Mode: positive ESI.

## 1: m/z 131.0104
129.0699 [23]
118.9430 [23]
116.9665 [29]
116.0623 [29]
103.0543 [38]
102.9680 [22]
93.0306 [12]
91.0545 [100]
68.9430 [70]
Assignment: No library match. Formula: undetermined. Retention time: 487 s.

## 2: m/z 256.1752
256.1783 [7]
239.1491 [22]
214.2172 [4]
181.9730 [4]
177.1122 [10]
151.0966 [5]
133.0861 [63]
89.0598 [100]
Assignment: [M+NH4]+ of C10H22O6; probably pentaethylene glycol, OCCOCCOCCOCCOCCO or a near isomer. Estimated probability 0.73. Retention time: 508 s.
Assigned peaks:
  89.0598: C4H9O2+
  133.0861: C6H13O3+
  151.0966: C6H15O4+
  177.1122: C8H17O4+
  239.1491: C10H23O6+
  256.1783: C10H26NO6+ (precursor)
Possible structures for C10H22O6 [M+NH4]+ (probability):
  pentaethylene glycol, OCCOCCOCCOCCOCCO: 45%
  other: 55%

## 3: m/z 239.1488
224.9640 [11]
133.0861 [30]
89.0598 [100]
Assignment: Likely pentaethylene glycol, OCCOCCOCCOCCOCCO (C10H22O6, [M+H]+). Estimated probability 0.90. Retention time: 506 s.
Assigned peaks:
  89.0598: C4H9O2+ (*CCOCCO)
  133.0861: C6H13O3+ (*CCOCCOCCO)
Possible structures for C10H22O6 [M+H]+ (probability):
  pentaethylene glycol, OCCOCCOCCOCCOCCO: 90%
  other: 10%

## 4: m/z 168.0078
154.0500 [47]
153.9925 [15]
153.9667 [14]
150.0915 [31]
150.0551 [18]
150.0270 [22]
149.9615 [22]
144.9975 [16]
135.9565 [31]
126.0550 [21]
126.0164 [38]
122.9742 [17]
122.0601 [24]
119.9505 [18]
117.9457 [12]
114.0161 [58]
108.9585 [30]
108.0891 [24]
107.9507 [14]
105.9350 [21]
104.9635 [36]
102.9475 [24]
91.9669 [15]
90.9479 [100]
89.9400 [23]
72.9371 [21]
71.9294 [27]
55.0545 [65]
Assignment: Reads as inorganic or metal-containing ion. Estimated probability 0.80. Retention time: 487 s.

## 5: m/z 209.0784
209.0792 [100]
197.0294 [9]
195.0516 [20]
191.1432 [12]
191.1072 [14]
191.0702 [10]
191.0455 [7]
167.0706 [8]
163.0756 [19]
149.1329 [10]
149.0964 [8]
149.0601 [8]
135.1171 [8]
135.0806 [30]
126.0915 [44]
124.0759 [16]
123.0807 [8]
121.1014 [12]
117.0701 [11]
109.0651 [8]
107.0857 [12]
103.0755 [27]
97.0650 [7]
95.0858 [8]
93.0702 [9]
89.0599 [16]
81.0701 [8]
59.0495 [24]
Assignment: The ion is C9H14NaO4+. Another ion of the same compound would help confirm this. Estimated probability 0.96. Retention time: 551 s.
Assigned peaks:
  59.0495: C3H7O+
  81.0701: C6H9+
  89.0599: C4H9O2+
  93.0702: C7H9+
  95.0858: C7H11+
  97.0650: C6H9O+
  103.0755: C5H11O2+
  107.0857: C8H11+
  109.0651: C7H9O+
  117.0701: C9H9+
  123.0807: C8H11O+
  135.0806: C9H11O+
  149.0601: C9H9O2+
  167.0706: C9H11O3+
  209.0792: C9H14NaO4+ (precursor)

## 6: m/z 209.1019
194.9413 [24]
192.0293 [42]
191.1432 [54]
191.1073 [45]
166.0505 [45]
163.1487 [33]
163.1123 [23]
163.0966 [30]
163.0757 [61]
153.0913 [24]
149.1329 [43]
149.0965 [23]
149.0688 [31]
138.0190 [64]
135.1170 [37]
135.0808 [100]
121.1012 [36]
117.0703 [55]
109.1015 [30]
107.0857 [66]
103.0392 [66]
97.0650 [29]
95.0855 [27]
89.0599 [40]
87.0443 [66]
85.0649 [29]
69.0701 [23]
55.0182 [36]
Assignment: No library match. Formula: undetermined. Losses from the precursor: CH2O2 to 163.0966. Low-mass fragments fit 163.1123 C11H15O+, 149.1329 C11H17+, 149.0965 C10H13O+, 103.0392 C4H7O3+, 89.0599 C4H9O2+, 87.0443 C4H7O2+, 85.0649 C5H9O+, 69.0701 C5H9+. Retention time: 469 s.

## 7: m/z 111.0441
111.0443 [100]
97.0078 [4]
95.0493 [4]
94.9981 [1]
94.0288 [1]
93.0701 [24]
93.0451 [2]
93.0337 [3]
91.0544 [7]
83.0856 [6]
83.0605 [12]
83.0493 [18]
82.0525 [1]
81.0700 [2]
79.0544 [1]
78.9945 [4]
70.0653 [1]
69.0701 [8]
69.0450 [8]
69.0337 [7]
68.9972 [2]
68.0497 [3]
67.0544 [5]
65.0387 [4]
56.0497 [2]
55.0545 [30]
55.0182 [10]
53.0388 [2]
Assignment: Ion C6H7O2+, likely [M+H]+ of C6H6O2; structure open. Retention time: 510 s.

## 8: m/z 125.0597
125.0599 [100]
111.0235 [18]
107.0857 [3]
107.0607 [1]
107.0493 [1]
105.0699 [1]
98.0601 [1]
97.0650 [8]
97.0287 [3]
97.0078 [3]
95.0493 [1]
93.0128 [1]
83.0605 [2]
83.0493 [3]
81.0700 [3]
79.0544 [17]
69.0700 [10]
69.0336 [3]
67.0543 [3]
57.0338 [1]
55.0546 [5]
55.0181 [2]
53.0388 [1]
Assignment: The ion is C7H9O2+. Estimated probability 1.00. Retention time: 522 s.
Assigned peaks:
  55.0181: C3H3O+
  55.0546: C4H7+
  67.0543: C5H7+
  69.0336: C4H5O+
  69.0700: C5H9+
  79.0544: C6H7+
  81.0700: C6H9+
  83.0493: C5H7O+
  95.0493: C6H7O+
  97.0287: C5H5O2+
  97.0650: C6H9O+
  107.0493: C7H7O+
  125.0599: C7H9O2+ (precursor)

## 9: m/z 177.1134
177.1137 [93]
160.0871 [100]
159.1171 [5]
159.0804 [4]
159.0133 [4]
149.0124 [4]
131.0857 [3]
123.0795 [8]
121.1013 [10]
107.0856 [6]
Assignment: Ion C9H13N4+, likely [M+H]+ of C9H12N4; structure open. Estimated probability 0.75. Retention time: 432 s.
Assigned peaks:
  160.0871: C9H10N3+
  177.1137: C9H13N4+ (precursor)

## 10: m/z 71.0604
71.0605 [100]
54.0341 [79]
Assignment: [M+H]+ of C3H6N2; a weak lead is Aminopropionitrile, N#CCCN or something close to it. Estimated probability 0.51. Retention time: 541 s.
Assigned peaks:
  54.0341: C3H4N+
  71.0605: C3H7N2+ (precursor)
Possible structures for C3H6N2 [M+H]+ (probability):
  Aminopropionitrile, N#CCCN: 48%
  other: 52%

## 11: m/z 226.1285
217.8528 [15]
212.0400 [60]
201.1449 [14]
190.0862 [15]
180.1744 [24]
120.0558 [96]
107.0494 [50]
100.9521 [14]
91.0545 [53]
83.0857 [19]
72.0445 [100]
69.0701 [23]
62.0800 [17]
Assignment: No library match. Formula: undetermined. Low-mass fragments fit 120.0558 C6H6N3+. Retention time: 472 s.

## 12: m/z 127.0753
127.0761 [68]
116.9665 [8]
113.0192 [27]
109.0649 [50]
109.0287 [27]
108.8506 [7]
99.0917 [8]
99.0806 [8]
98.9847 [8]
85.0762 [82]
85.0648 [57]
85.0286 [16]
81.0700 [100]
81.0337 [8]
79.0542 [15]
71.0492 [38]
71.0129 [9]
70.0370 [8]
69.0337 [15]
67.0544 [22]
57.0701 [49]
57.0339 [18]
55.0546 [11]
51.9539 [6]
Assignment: Ion C7H11O2+, likely [M+H]+ of C7H10O2; structure open. Estimated probability 0.84. Retention time: 468 s.
Assigned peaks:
  55.0546: C4H7+
  57.0339: C3H5O+
  57.0701: C4H9+
  67.0544: C5H7+
  69.0337: C4H5O+
  71.0129: C3H3O2+
  71.0492: C4H7O+
  79.0542: C6H7+
  81.0337: C5H5O+
  81.0700: C6H9+
  85.0286: C4H5O2+
  85.0648: C5H9O+
  99.0806: C6H11O+
  109.0649: C7H9O+
  127.0761: C7H11O2+ (precursor)

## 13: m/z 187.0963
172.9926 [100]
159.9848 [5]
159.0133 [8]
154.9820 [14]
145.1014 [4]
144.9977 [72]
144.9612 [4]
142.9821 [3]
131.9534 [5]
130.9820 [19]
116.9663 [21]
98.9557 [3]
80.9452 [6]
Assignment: Ion formula probably C9H15O4+. Another ion of the same compound would help confirm this. Much of the strong signal is not assigned to this ion. Retention time: 518 s.

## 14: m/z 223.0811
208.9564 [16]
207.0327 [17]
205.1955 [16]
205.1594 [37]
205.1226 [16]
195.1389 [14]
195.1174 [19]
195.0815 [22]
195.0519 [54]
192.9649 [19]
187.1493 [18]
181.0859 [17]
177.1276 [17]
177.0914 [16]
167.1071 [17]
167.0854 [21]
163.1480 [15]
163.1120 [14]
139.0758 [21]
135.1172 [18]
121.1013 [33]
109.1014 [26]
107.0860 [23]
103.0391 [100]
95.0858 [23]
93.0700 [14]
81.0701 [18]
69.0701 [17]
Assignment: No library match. Formula: undetermined. Low-mass fragments fit 107.0860 C8H11+, 103.0391 C4H7O3+. Retention time: 482 s.

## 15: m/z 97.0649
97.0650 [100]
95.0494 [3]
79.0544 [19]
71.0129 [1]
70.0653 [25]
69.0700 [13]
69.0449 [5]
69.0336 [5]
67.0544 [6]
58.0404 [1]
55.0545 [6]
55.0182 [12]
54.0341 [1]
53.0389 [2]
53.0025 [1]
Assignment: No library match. Formula: undetermined. Losses from the precursor: H2O to 79.0544, CO to 69.0700, C2H2O to 55.0545, C3H6 to 55.0182. Low-mass fragments fit 95.0494 C6H7O+, 79.0544 C6H7+, 69.0700 C5H9+, 69.0449 C3H5N2+, 69.0336 C4H5O+, 67.0544 C5H7+, 55.0545 C4H7+, 55.0182 C3H3O+, 53.0389 C4H5+. Retention time: 501 s.

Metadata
Acquired on: Q Exactive HF
Material: river surface water
Setting: river, Luxembourg monitoring
Method: LC-HRMS Q Exactive HF, positive mode
Extract: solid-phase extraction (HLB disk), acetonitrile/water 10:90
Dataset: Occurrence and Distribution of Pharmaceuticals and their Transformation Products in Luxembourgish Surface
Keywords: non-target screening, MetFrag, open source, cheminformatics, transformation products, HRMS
